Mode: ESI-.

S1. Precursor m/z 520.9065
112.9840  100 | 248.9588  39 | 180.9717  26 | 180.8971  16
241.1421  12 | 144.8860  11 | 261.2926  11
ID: Likely inorganic or metal-containing ion. Eluted at 15.7 min. CE 25.

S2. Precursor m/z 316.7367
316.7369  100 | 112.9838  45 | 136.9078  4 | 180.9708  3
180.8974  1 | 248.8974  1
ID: Likely inorganic or metal-containing ion. The spectrum may be mixed. Eluted at 15.7 min. CE 25.

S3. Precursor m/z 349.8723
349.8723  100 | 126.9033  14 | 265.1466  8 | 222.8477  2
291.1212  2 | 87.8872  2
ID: Likely inorganic or metal-containing ion. Eluted at 15.7 min. CE 25.

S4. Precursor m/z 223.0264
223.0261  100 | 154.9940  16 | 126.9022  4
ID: Likely inorganic or metal-containing ion. This scan alone may not settle the call. Eluted at 15.7 min. CE 25.

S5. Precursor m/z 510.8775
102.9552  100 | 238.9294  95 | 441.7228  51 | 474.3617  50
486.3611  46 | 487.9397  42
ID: Likely inorganic or metal-containing ion. Eluted at 15.7 min. CE 25.

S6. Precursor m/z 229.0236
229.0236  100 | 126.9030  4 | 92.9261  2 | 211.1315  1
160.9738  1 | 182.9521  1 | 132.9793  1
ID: Likely inorganic or metal-containing ion. Eluted at 15.7 min. CE 25.

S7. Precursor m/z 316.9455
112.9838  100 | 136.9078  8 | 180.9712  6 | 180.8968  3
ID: Likely inorganic or metal-containing ion. The spectrum may be mixed. Eluted at 15.7 min. CE 25.

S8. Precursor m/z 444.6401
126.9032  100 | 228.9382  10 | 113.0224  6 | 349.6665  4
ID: Likely inorganic or metal-containing ion. This scan alone may not settle the call. Eluted at 15.7 min. CE 25.

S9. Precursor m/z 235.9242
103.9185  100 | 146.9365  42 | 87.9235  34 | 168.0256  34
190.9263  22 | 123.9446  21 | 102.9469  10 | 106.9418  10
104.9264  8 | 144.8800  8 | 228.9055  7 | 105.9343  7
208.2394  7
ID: Likely inorganic or metal-containing ion. Eluted at 15.7 min. CE 25.

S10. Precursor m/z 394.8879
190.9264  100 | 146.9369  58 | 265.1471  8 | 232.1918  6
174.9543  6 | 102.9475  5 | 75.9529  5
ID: Likely inorganic or metal-containing ion. Eluted at 15.7 min. CE 25.

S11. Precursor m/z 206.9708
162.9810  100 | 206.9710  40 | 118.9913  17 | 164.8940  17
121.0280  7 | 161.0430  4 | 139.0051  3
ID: Likely inorganic or metal-containing ion. This scan alone may not settle the call. Eluted at 15.7 min. CE 25.

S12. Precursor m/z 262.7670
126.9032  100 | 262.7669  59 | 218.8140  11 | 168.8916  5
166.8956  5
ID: Likely inorganic or metal-containing ion. Eluted at 15.7 min. CE 25.

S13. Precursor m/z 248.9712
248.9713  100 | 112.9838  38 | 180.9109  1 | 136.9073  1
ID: Likely inorganic or metal-containing ion. The spectrum may be mixed. Eluted at 15.7 min. CE 25.

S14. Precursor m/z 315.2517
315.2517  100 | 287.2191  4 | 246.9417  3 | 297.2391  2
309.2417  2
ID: Ion formula probably C18H35O4-. This scan alone may not settle the call. Eluted at 15.7 min. CE 25.

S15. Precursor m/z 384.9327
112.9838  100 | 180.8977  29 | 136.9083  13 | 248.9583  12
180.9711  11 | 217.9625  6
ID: Likely inorganic or metal-containing ion. Eluted at 15.8 min. CE 25.

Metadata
Species: Mus musculus
Instrument: Thermo Q Exactive Plus Orbitrap
Preparation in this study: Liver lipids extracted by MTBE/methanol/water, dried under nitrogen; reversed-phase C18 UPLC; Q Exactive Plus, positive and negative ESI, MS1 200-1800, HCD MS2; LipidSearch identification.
This injection: genotype: LBP overexpression knock-in (LBP KI/KI); method: negative mode, reversed phase C18; material: liver; treatment: high-fat diet; time: 16 weeks
Project: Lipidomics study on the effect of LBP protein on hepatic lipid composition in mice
